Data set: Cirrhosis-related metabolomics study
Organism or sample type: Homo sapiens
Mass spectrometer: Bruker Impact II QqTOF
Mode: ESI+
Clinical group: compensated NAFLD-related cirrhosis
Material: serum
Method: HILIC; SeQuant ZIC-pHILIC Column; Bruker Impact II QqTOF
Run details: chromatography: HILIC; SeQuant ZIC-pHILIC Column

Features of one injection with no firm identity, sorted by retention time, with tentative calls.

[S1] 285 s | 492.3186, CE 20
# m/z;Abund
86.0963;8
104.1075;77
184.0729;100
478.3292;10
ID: By mass alone: 104.1075 C5H14NO+, 86.0963 C5H12N+. Formula: undetermined. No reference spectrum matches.

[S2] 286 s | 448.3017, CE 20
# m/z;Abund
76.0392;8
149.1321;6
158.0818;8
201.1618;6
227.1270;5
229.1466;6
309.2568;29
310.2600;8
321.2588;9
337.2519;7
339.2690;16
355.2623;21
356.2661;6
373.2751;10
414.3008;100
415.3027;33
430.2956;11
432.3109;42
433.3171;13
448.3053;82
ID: Ion formula C26H42NO5+; adduct and structure open.

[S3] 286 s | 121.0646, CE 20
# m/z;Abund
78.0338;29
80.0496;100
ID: Ion formula probably C8H9O+. Possibly formed in the source. Some main peaks are unassigned, so the spectrum may be mixed.

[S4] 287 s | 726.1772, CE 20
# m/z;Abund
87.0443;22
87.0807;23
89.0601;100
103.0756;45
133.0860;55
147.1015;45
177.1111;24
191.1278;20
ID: By mass alone: 89.0601 C4H9O2+, 87.0443 C4H7O2+. Formula: undetermined. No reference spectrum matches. The spectrum may be mixed.

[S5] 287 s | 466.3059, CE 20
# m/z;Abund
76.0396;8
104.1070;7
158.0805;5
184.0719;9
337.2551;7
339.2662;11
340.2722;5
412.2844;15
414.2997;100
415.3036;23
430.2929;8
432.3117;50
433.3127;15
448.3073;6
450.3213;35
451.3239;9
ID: By mass alone: 104.1070 C5H14NO+, 76.0396 C2H6NO2+. Formula: undetermined. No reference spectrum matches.

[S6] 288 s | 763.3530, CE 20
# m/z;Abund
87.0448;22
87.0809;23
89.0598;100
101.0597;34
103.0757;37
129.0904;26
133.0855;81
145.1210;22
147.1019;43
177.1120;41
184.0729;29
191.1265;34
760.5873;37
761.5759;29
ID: By mass alone: 89.0598 C4H9O2+, 87.0448 C4H7O2+. Formula: undetermined. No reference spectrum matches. The spectrum may be mixed.

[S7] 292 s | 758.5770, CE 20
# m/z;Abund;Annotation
89.0602;64;
101.0600;20;C5H9O2+
101.0956;19;C6H13O+
103.0753;38;C5H11O2+
133.0857;52;
147.1013;29;C7H15O3+
177.1117;20;
184.0724;80;C5H15NO4P+
191.1268;25;C9H19O4+
346.1240;16;
758.5703;100;precursor
ID: Ion formula probably C42H81NO8P+. A better scan would help confirm this. Estimated probability 0.63. The spectrum may be mixed.

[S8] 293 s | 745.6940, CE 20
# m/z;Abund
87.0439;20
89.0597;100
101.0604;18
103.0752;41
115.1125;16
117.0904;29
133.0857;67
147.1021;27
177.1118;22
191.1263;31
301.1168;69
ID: By mass alone: 89.0597 C4H9O2+, 87.0439 C4H7O2+. Formula: undetermined. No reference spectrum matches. The spectrum may be mixed.
